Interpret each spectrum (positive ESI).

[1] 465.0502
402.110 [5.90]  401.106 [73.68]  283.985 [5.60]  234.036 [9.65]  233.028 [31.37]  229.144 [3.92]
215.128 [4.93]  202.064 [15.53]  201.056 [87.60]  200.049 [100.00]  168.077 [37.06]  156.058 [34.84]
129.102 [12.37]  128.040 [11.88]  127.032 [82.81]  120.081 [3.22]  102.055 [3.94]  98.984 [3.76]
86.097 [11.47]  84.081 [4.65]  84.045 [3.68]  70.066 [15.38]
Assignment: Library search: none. No confident formula. By mass alone: 129.102 C6H13N2O+, 86.097 C5H12N+, 70.066 C4H8N+. tR 2.6 min.

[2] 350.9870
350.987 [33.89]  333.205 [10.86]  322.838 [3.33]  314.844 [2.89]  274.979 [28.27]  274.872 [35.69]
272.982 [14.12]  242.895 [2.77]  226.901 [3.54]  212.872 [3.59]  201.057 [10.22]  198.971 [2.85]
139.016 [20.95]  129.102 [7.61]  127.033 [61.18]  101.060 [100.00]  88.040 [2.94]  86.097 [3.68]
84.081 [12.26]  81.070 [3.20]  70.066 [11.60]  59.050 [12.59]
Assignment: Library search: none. No confident formula. By mass alone: 129.102 C6H13N2O+, 101.060 C5H9O2+, 84.081 C5H10N+, 70.066 C4H8N+, 59.050 C3H7O+. tR 2.6 min.

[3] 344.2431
284.258 [84.52]  283.246 [26.78]  282.242 [100.00]  216.123 [35.96] [C10H18NO4+]  202.108 [42.36] [C9H16NO4+]  201.124 [10.55]
198.112 [11.21]  186.149 [21.70] [C10H20NO2+]  184.097 [18.87] [C9H14NO3+]  172.134 [16.63] [C9H18NO2+]  158.118 [15.67] [C8H16NO2+]  134.045 [13.31] [C4H8NO4+]
129.102 [32.25]  122.072 [14.22]  116.071 [21.41] [C5H10NO2+]  89.060 [12.90]  88.040 [12.18] [C3H6NO2+]  86.097 [29.15] [C5H12N+]
84.081 [28.42] [C5H10N+]  84.045 [13.45] [C4H6NO+]  81.071 [11.92] [C6H9+]  70.066 [43.12] [C4H8N+]
Assignment: C18H34NO5+; most likely C18H33NO5 as [M+H]+. No structure assigned. tR 2.5 min.
Candidates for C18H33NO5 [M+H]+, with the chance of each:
- N-Myristoyl Aspartic acid, CCCCCCCCCCCCCC(=O)NC(CC(=O)O)C(=O)O 22%
- 2-[carboxymethyl(tetradecanoyl)amino]acetic acid, CCCCCCCCCCCCCC(=O)N(CC(=O)O)CC(=O)O 6%
- not listed 72%

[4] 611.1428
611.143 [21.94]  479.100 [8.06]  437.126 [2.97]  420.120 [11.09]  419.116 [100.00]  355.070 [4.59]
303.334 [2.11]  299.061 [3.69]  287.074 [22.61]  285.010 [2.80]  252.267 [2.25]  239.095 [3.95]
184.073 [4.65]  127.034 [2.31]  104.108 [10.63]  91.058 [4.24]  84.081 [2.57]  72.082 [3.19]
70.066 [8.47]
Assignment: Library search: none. No confident formula. By mass alone: 104.108 C5H14NO+, 70.066 C4H8N+. tR 2.5 min.

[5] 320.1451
306.863 [19.82]  292.875 [26.32]  292.838 [82.37]  291.841 [16.43]  274.865 [16.98]  262.874 [26.17]
234.036 [34.18] [C6H8N3O7+ (C6H14 lost)]  202.065 [31.76]  191.102 [80.03] [C7H15N2O4+]  187.108 [18.81] [C8H15N2O3+]  174.077 [17.22] [C7H12NO4+]  173.092 [32.25] [C7H13N2O3+]
168.077 [21.94] [C7H10N3O2+]  133.061 [34.91] [C4H9N2O3+]  129.103 [21.84] [C6H13N2O+]  128.071 [80.52] [C6H10NO2+]  127.033 [100.00]  104.107 [22.34] [C5H14NO+]
86.097 [19.92] [C5H12N+]  84.082 [28.66] [C5H10N+]  70.066 [25.27] [C4H8N+]  59.061 [17.37] [C2H7N2+]
Assignment: C12H22N3O7+; most likely C12H21N3O7 as [M+H]+. No structure assigned. A better scan would help confirm this. tR 2.7 min.
Candidates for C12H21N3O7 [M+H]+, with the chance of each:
- gamma-glutamyl-meso-diaminopimelic acid, NC(CCCC(NC(=O)CCC(N)C(=O)O)C(=O)O)C(=O)O 30%
- not listed 70%

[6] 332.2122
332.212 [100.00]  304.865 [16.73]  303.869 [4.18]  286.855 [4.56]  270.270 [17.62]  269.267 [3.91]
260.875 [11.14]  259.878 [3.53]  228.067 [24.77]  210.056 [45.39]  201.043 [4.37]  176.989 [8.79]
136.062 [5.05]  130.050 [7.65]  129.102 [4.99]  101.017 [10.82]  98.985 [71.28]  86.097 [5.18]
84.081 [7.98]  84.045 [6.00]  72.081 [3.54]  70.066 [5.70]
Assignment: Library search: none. No confident formula. By mass alone: 130.050 C5H8NO3+, 129.102 C6H13N2O+, 86.097 C5H12N+, 84.081 C5H10N+, 84.045 C4H6NO+, 70.066 C4H8N+. tR 2.6 min.

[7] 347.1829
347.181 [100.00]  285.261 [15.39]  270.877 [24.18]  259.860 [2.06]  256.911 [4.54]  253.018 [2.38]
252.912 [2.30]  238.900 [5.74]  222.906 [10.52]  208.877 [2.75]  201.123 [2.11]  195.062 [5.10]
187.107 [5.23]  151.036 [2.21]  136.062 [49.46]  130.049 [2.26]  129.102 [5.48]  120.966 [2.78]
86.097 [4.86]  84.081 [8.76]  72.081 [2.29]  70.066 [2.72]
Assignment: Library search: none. No confident formula. By mass alone: 86.097 C5H12N+, 84.081 C5H10N+, 70.066 C4H8N+. tR 2.7 min.

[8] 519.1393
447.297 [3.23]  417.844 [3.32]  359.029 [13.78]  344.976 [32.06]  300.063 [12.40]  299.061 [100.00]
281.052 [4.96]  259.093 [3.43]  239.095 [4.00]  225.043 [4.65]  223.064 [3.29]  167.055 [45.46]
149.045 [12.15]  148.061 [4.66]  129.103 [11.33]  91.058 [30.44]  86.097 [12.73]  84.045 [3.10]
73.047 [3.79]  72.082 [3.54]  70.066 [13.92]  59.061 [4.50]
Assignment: Reads as siloxane background ion. tR 2.5 min.

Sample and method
Species: Bathymodiolus azoricus
MS platform: Q Exactive
Preparation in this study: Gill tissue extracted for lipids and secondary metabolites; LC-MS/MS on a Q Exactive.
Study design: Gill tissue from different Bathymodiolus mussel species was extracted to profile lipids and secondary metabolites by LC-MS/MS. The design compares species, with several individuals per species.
Sample: material: gill tissue
Dataset: Bathymodiolus comp
Repository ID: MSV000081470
